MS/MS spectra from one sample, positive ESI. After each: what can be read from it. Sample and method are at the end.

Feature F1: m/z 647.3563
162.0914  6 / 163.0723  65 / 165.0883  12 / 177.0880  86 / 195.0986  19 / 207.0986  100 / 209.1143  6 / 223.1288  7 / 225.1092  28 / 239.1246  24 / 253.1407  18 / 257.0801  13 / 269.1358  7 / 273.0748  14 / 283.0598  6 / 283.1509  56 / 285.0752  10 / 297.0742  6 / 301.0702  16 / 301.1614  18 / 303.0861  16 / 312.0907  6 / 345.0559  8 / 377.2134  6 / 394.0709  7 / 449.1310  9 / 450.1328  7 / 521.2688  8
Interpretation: Tentative composition C24H47N12O9+. Estimated probability 0.54. tR 293 s.
Peaks:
377.2134 C14H29N6O6+
301.1614 C11H21N6O4+
283.1509 C11H19N6O3+
269.1358 C10H17N6O3+
253.1407 C10H17N6O2+
239.1246 C9H15N6O2+
225.1092 C8H13N6O2+
209.1143 C8H13N6O+
207.0986 C8H11N6O+
195.0986 C7H11N6O+
177.0880 C7H9N6+
165.0883 C6H9N6+
163.0723 C6H7N6+
162.0914 C10H12NO+
Structure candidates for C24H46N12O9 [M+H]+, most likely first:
COCN(COC)c1nc(NCOCNc2nc(N(COC)COC)nc(N(COC)COC)n2)nc(N(COC)COC)n1, p=0.33
other, p=0.67

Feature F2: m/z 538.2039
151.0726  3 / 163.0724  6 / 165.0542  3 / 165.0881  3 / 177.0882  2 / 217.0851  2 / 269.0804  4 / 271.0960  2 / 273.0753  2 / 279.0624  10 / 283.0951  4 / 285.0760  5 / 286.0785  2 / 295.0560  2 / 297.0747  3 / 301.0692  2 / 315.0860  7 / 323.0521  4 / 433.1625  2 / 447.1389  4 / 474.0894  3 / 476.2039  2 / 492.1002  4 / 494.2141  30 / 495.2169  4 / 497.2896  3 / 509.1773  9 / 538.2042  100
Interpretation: Ion C27H33NNaO9+, likely [M+Na]+ of C27H33NO9; structure open. Estimated probability 0.78. tR 294 s.
Peaks:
538.2042 C27H33NNaO9+ precursor
509.1773 C26H30NaO9+ (loss of CH3N)
494.2141 C26H33NNaO7+ (loss of CO2)
476.2039 C26H31NNaO6+ (loss of CH2O3)
323.0521 C16H12NaO6+
315.0860 C17H15O6+
301.0692 C16H13O6+
297.0747 C17H13O5+
295.0560 C15H12NaO5+
285.0760 C16H13O5+
283.0951 C17H15O4+
279.0624 C15H12NaO4+
273.0753 C15H13O5+
271.0960 C16H15O4+
269.0804 C16H13O4+
217.0851 C13H13O3+
177.0882 C9H14NaO2+
165.0881 C8H14NaO2+
165.0542 C9H9O3+
163.0724 C8H12NaO2+
151.0726 C7H12NaO2+

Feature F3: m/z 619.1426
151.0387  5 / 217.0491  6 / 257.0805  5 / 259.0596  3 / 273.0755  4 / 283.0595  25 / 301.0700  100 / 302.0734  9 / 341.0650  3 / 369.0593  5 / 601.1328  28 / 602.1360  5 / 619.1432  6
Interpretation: Losses from the precursor: H2O to 601.1328. Candidate ion formulas, none certain: C32H32BrN2O6+ (score 0.14, explains 93%). tR 294 s.

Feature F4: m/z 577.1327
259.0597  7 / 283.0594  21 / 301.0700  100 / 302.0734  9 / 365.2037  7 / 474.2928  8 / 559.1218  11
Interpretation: Ion C30H25O12+, likely [M+H]+ of C30H24O12; structure open. Estimated probability 0.87. tR 295 s.
Peaks:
559.1218 C30H23O11+ (loss of H2O)
301.0700 C16H13O6+
283.0594 C16H11O5+
259.0597 C14H11O5+

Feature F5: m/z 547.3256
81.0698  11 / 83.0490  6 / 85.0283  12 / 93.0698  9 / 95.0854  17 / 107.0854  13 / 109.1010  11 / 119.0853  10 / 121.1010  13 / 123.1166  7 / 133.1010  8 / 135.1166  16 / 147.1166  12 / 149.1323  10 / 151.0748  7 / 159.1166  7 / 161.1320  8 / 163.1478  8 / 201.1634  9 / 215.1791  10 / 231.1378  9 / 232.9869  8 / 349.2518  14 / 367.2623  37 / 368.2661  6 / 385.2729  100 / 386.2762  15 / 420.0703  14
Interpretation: Ion C31H47O8+, likely [M+H]+ of C31H46O8; structure open. Estimated probability 0.85. tR 295 s.
Peaks:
385.2729 C25H37O3+
367.2623 C25H35O2+
349.2518 C25H33O+
231.1378 C15H19O2+
215.1791 C16H23+
201.1634 C15H21+
163.1478 C12H19+
161.1320 C12H17+
159.1166 C12H15+
151.0748 C9H11O2+
149.1323 C11H17+
147.1166 C11H15+
135.1166 C10H15+
133.1010 C10H13+
123.1166 C9H15+
121.1010 C9H13+
119.0853 C9H11+
109.1010 C8H13+
107.0854 C8H11+
95.0854 C7H11+
93.0698 C7H9+
85.0283 C4H5O2+
83.0490 C5H7O+
81.0698 C6H9+

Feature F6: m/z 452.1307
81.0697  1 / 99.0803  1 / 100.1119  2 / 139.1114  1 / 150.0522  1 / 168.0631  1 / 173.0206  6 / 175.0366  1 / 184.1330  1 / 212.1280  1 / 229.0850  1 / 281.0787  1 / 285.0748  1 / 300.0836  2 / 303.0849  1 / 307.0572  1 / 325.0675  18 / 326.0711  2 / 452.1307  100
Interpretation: Tentative composition C22H23NNaO8+. This ion alone may not settle the call. Estimated probability 0.69. tR 296 s.
Peaks:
452.1307 C22H23NNaO8+ precursor
325.0675 C16H14NaO6+
307.0572 C16H12NaO5+
303.0849 C16H15O6+
300.0836 C14H15NNaO5+
285.0748 C16H13O5+
212.1280 C11H18NO3+
184.1330 C10H18NO2+
173.0206 C8H6NaO3+
168.0631 C6H11NNaO3+
100.1119 C6H14N+
99.0803 C6H11O+

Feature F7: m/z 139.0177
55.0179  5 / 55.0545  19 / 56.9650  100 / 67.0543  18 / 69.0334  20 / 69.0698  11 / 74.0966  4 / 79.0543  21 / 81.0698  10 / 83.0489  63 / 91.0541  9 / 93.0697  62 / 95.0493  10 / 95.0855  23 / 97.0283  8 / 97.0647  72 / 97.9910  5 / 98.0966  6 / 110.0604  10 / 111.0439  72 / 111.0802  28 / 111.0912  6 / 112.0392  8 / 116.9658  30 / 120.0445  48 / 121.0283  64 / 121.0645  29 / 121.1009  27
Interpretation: Likely calcium adduct ion: CaC4H7N2O+. A better scan would help confirm this. Estimated probability 0.77. tR 297 s.

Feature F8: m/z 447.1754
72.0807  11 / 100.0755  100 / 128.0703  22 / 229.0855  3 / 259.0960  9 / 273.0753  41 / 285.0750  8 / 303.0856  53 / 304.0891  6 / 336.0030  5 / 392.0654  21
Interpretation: Tentative composition C22H27N2O8+. Estimated probability 0.51. tR 297 s.
Peaks:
303.0856 C16H15O6+
285.0750 C16H13O5+
273.0753 C15H13O5+
259.0960 C15H15O4+
128.0703 C6H10NO2+
100.0755 C5H10NO+
72.0807 C4H10N+

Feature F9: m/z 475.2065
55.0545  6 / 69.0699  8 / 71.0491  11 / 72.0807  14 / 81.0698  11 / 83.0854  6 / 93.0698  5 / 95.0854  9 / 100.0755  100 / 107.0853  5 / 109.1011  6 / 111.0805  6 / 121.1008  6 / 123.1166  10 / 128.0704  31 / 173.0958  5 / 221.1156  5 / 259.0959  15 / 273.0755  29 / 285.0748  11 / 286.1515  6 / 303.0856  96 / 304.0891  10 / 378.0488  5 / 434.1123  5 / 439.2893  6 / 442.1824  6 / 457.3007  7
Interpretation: Tentative composition C24H31N2O8+. A better scan would help confirm this. Estimated probability 0.76. tR 297 s.
Peaks:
303.0856 C16H15O6+
285.0748 C16H13O5+
273.0755 C15H13O5+
259.0959 C15H15O4+
173.0958 C12H13O+
128.0704 C6H10NO2+
123.1166 C9H15+
121.1008 C9H13+
111.0805 C7H11O+
109.1011 C8H13+
107.0853 C8H11+
100.0755 C5H10NO+
95.0854 C7H11+
93.0698 C7H9+
83.0854 C6H11+
81.0698 C6H9+
72.0807 C4H10N+
71.0491 C4H7O+
69.0699 C5H9+
55.0545 C4H7+

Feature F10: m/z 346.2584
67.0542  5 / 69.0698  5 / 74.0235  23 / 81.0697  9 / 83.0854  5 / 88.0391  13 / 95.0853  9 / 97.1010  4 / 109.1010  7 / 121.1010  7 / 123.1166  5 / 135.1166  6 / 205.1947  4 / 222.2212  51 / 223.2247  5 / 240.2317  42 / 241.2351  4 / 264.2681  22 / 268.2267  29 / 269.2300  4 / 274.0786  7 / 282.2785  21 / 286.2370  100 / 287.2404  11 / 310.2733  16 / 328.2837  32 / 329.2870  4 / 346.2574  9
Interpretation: Ion C18H36NO5+, likely [M+H]+ of C18H35NO5; structure open. Estimated probability 0.88. tR 298 s.
Peaks:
346.2574 C18H36NO5+ precursor
286.2370 C16H32NO3+ (loss of C2H4O2)
268.2267 C16H30NO2+ (loss of C2H6O3)
240.2317 C15H30NO+
222.2212 C15H28N+
205.1947 C15H25+
135.1166 C10H15+
123.1166 C9H15+
121.1010 C9H13+
109.1010 C8H13+
97.1010 C7H13+
95.0853 C7H11+
88.0391 C3H6NO2+
83.0854 C6H11+
81.0697 C6H9+
74.0235 C2H4NO2+
69.0698 C5H9+
67.0542 C5H7+

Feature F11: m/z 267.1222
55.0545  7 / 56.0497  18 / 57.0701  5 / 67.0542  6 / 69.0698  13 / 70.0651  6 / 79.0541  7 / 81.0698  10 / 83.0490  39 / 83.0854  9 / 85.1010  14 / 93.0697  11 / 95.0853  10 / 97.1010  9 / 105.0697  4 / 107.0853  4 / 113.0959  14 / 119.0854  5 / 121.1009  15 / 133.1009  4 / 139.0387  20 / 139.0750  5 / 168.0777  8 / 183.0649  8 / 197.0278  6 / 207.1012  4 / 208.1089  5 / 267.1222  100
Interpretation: Losses from the precursor: C2H4O2 to 207.1012. Low-mass fragments fit 139.0387 C7H7O3+, 133.1009 C10H13+, 121.1009 C9H13+, 119.0854 C9H11+, 113.0959 C7H13O+, 107.0853 C8H11+, 105.0697 C8H9+, 97.1010 C7H13+, 95.0853 C7H11+, 93.0697 C7H9+, 85.1010 C6H13+, 83.0854 C6H11+, 83.0490 C5H7O+, 81.0698 C6H9+, 79.0541 C6H7+, 70.0651 C4H8N+, 69.0698 C5H9+, 67.0542 C5H7+, 57.0701 C4H9+, 56.0497 C3H6N+, 55.0545 C4H7+. tR 299 s.

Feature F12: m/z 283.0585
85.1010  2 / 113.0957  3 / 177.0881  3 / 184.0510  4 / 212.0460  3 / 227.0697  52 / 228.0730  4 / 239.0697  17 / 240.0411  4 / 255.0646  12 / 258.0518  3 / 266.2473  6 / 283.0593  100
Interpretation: Losses from the precursor: CO to 255.0646, CO2 to 239.0697. Candidate ion formulas, none certain: C16H11O5+ (score 0.32, explains 66%); C8H15N2O7S+ (score 0.08, explains 76%). tR 300 s.

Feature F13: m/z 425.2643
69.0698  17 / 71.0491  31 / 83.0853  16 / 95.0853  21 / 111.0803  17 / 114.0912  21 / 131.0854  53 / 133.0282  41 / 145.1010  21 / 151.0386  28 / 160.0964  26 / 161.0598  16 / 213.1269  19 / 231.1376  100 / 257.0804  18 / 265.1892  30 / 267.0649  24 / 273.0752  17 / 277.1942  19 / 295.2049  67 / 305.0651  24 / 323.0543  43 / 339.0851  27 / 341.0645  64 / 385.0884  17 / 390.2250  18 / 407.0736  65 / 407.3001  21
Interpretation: Tentatively Berkedrimane B, CC(=O)NC(C(=O)OC1CCC(C)(C)C2CC=C3C(=O)OCC3(O)C12C)C(C)C (C22H33NO6, [M+NH4]+). Likely class: Naphthofurans. Estimated probability 0.52. tR 301 s.
Peaks:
295.2049 C21H27O+
277.1942 C21H25+
231.1376 C15H19O2+
213.1269 C15H17O+
161.0598 C10H9O2+
160.0964 C7H14NO3+
151.0386 C8H7O3+
145.1010 C11H13+
133.0282 C8H5O2+
131.0854 C10H11+
114.0912 C6H12NO+
111.0803 C7H11O+
95.0853 C7H11+
83.0853 C6H11+
71.0491 C4H7O+
69.0698 C5H9+
Structure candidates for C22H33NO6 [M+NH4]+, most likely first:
Berkedrimane B, CC(=O)NC(C(=O)OC1CCC(C)(C)C2CC=C3C(=O)OCC3(O)C12C)C(C)C, p=0.52
Minioluteumide D, CC(=O)NC(C(=O)OC1CCC(C)(C)C2CC(O)C3=C(COC3=O)C12C)C(C)C, p=0.07
Minioluteumide E, CC(=O)NC(C(=O)OC1CC2C(C)(C)CCC(O)C2(C)C2=C1C(=O)OC2)C(C)C, p=0.04
other, p=0.37

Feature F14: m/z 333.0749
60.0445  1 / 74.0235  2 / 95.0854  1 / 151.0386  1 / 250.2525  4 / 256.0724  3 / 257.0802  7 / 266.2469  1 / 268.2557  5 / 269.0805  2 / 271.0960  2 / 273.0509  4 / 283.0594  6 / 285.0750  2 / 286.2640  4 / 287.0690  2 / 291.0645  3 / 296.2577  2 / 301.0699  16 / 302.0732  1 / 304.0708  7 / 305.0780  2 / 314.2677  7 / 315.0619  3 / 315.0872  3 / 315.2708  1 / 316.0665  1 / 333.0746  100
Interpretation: Tentative composition C20H13O5+. tR 301 s.

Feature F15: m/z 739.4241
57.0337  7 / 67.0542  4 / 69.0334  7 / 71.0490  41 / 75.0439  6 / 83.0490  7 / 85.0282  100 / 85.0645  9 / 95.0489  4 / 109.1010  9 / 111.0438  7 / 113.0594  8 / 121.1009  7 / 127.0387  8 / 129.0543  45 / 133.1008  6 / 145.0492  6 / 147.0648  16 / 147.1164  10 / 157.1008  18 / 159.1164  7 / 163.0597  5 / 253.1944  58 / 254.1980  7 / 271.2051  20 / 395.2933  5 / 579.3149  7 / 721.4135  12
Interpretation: [M+H]+ of C39H62O13; a weak lead is CC1OC(OC2C(OC3CCC4(C)C(=CCC5C4CCC4(C)C5CC5OC6(CCC(CO)CO6)C(C)C54)C3)OC(CO)C(O)C2O)C(O)C(O)C1O or something close to it. Estimated probability 0.52. tR 303 s.
Peaks:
721.4135 C39H61O12+ (loss of H2O)
579.3149 C31H47O10+
395.2933 C27H39O2+
271.2051 C19H27O+
253.1944 C19H25+
163.0597 C6H11O5+
159.1164 C12H15+
157.1008 C12H13+
147.1164 C11H15+
147.0648 C6H11O4+
145.0492 C6H9O4+
133.1008 C10H13+
129.0543 C6H9O3+
127.0387 C6H7O3+
121.1009 C9H13+
113.0594 C6H9O2+
111.0438 C6H7O2+
109.1010 C8H13+
95.0489 C6H7O+
85.0645 C5H9O+
85.0282 C4H5O2+
83.0490 C5H7O+
75.0439 C3H7O2+
71.0490 C4H7O+
69.0334 C4H5O+
67.0542 C5H7+
57.0337 C3H5O+

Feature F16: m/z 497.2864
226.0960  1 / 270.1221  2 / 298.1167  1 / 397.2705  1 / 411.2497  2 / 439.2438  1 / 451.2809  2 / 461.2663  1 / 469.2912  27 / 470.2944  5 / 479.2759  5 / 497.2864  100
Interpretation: Ion C28H42NaO6+, likely [M+Na]+ of C28H42O6; structure open. A better scan would help confirm this. Estimated probability 0.87. tR 303 s.
Peaks:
497.2864 C28H42NaO6+ precursor
479.2759 C28H40NaO5+ (loss of H2O)
469.2912 C27H42NaO5+ (loss of CO)
451.2809 C27H40NaO4+ (loss of CH2O2)
411.2497 C24H36NaO4+ (loss of C4H6O2)

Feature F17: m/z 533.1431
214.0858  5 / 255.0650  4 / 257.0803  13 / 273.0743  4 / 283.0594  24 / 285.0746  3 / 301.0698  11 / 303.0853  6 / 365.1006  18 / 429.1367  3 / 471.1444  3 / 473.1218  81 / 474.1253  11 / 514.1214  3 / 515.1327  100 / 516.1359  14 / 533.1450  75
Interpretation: Ion C29H25O10+, likely [M+H]+ of C29H24O10; structure open. Estimated probability 0.76. tR 303 s.
Peaks:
533.1450 C29H25O10+ precursor
515.1327 C29H23O9+ (loss of H2O)
473.1218 C27H21O8+ (loss of C2H4O2)
365.1006 C21H17O6+
303.0853 C16H15O6+
301.0698 C16H13O6+
283.0594 C16H11O5+
257.0803 C15H13O4+

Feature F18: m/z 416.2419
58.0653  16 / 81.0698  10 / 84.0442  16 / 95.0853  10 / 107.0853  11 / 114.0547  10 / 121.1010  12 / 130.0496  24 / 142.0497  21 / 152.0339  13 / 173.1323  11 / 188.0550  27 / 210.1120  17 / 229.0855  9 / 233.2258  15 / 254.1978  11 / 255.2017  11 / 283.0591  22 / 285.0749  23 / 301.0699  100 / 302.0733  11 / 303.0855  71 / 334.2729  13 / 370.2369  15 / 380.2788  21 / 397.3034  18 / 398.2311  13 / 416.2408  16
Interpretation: Tentative composition C24H34NO5+. Much of the strong signal is not assigned to this ion. tR 304 s.

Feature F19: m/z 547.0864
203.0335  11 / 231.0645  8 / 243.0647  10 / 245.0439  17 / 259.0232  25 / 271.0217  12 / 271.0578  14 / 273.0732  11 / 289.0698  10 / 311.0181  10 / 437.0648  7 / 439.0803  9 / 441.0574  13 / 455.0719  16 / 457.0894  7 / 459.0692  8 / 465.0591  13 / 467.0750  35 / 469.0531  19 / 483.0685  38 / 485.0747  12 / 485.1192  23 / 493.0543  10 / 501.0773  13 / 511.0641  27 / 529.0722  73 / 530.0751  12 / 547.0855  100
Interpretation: Ion C28H19O12+, likely [M+H]+ of C28H18O12; structure open. Estimated probability 0.81. tR 304 s.
Peaks:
547.0855 C28H19O12+ precursor
511.0641 C28H15O10+ (loss of 2 H2O)
483.0685 C27H15O9+ (loss of CH2O2 + H2O)
467.0750 C27H15O8+ (loss of CH4O4)
459.0692 C25H15O9+ (loss of C3H4O3)
457.0894 C26H17O8+ (loss of C2H2O4)
439.0803 C26H15O7+
259.0232 C13H7O6+
245.0439 C13H9O5+
243.0647 C14H11O4+
231.0645 C13H11O4+
203.0335 C11H7O4+

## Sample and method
Sample origin: Alternaria
Instrument: Q Exactive
Time: 3 weeks
Extract: ethyl acetate
Method: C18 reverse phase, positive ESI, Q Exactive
Material: fungal culture extract
Study: Chemical and Genetic Fungal Diversity
